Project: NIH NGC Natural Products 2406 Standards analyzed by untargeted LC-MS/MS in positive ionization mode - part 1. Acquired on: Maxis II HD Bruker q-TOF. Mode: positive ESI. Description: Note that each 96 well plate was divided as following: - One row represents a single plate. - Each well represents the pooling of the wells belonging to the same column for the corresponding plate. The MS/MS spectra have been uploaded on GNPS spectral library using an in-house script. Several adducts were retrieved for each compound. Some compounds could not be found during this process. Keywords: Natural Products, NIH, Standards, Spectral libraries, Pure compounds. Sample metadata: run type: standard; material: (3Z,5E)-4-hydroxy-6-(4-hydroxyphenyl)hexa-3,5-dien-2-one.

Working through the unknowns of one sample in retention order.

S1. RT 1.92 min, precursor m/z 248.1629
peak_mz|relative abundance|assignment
101.0612|5|C5H9O2+
118.0640|20|C8H8N+
119.0724|16|
120.0857|2|
132.0798|2|
133.0915|6|
148.1127|46|C10H14N+
149.0999|4|
149.1225|5|
154.0662|2|
155.0600|2|
170.0963|15|C12H12N+ (loss of C3H10O2)
171.1009|3|
248.1650|100|C15H22NO2+ (precursor)
-> Ion formula probably C15H22NO2+.

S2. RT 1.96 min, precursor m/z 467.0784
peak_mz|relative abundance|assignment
99.0412|4|
109.0280|7|C6H5O2+
127.0394|10|C6H7O3+
153.0177|100|C7H5O4+
154.0188|10|
165.0607|11|
171.0299|5|C7H7O5+
189.0175|6|
210.1377|5|
212.1274|4|
259.0302|4|
286.0313|5|
390.0410|5|
407.1941|4|
-> Ion formula probably C20H19O13+.
Chance of each structure for C20H20O14 [M+H-H2O]+: O=C(OCC1OC(OC(=O)c2cc(O)c(O)c(O)c2)C(O)C(O)C1O)c1cc(O)c(O)c(O)c1, p=0.21; not listed, p=0.79

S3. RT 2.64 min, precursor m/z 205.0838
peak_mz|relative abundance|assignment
91.0507|27|
92.0626|10|
107.9528|5|
115.0573|10|
119.0481|46|C8H7O+ (loss of C4H6O2)
147.0440|100|C9H7O2+ (loss of C3H6O)
159.0796|8|C11H11O+ (loss of CH2O2)
169.0636|12|C12H9O+ (loss of 2 H2O)
187.0776|5|C12H11O2+ (loss of H2O)
-> Ion formula probably C12H13O3+.
Chance of each structure: 6-(4-hydroxyphenyl)hex-5-ene-2,4-dione, CC(=O)CC(=O)C=Cc1ccc(O)cc1 as [M+H]+, p=0.06; prop-2-enyl 3-(4-hydroxyphenyl)prop-2-enoate, C=CCOC(=O)C=Cc1ccc(O)cc1 as [M+H]+, p=0.04; 3-hydroxypropyl 3-(4-hydroxyphenyl)prop-2-enoate, O=C(C=Cc1ccc(O)cc1)OCCCO as [M+H-H2O]+, p=0.03; not listed, p=0.87

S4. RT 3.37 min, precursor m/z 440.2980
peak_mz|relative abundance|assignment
79.0525|30|C6H7+
95.0843|34|C7H11+
105.0688|100|C8H9+
107.0819|41|
119.0845|36|C9H11+
129.0640|19|
131.0814|50|
133.1015|22|C10H13+
143.0831|27|
156.0837|22|
157.1026|40|C12H13+
159.1143|36|
199.1459|26|C15H19+
267.2155|24|
-> Ion formula probably C24H42NO6+.

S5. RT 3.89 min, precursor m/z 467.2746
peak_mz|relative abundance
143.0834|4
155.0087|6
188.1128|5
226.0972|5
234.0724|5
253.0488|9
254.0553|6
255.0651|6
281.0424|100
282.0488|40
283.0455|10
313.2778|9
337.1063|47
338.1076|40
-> Ion formula probably C22H44O8P+. This scan alone may not settle the call. Much of the strong signal is not assigned to this ion.

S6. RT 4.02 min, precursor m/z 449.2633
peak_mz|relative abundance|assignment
81.0699|18|C6H9+
91.0540|4|C7H7+
93.0662|4|
95.0851|6|C7H11+
112.9992|100|CH6O4P+
119.0839|7|C9H11+
142.0841|5|
169.0249|49|C4H10O5P+
187.0377|6|
224.1183|5|
240.2862|4|
319.2681|4|
337.2740|45|C21H37O3+
338.2752|19|
-> Likely formula C22H41O7P ([M+H]+, ion C22H42O7P+). Class: Glycerophospholipids.
Chance of each structure for C22H41O7P [M+H]+: CCCCCC=CCC=CCCCCCCCC(=O)OCC(O)COP(=O)(O)OC, p=0.48; CCCCCC=CCC=CCCCCCCCC(=O)OC(CO)COP(=O)(O)OC (in silico), p=0.05; not listed, p=0.47

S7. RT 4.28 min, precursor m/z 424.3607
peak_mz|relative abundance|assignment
89.0606|93|
90.0649|19|
125.0971|11|C8H13O+
133.0868|61|
151.0936|21|
170.1106|13|
177.1126|13|
178.1562|31|
213.2309|11|
239.1481|100|C10H23O6+
257.2487|22|
363.3104|17|C20H43O5+ (loss of C2H7NO)
407.3393|67|C22H47O6+ (loss of NH3)
408.3479|25|
-> Tentatively Laureth-5, CCCCCCCCCCCCOCCOCCOCCOCCOCCO or a related isomer (C22H46O6, [M+NH4]+).
Chance of each structure for C22H46O6 [M+NH4]+: Laureth-5, CCCCCCCCCCCCOCCOCCOCCOCCOCCO, p=0.65; CCCCCCC(C)CCCCOCCOCCOCCOCCOCCO, p=0.04; CCCCCCCC(C)CCCOCCOCCOCCOCCOCCO, p=0.03; not listed, p=0.28

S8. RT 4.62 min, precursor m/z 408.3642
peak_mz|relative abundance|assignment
85.0978|7|
103.9788|6|
133.0838|6|
145.1056|10|
151.0990|19|
177.1106|23|
184.2139|5|
186.0903|6|
191.1342|5|
195.1229|100|C8H19O5+
290.0111|8|
293.2036|7|
-> Likely formula C22H46O5 ([M+NH4]+, ion C22H50NO5+).
Chance of each structure for C22H46O5 [M+NH4]+: 2-[2-[2-(2-tetradecoxyethoxy)ethoxy]ethoxy]ethanol, CCCCCCCCCCCCCCOCCOCCOCCOCCO, p=0.28; CCCCCCCCCCCCC(C)OCCOCCOCCOCCO (in silico), p=0.04; not listed, p=0.68
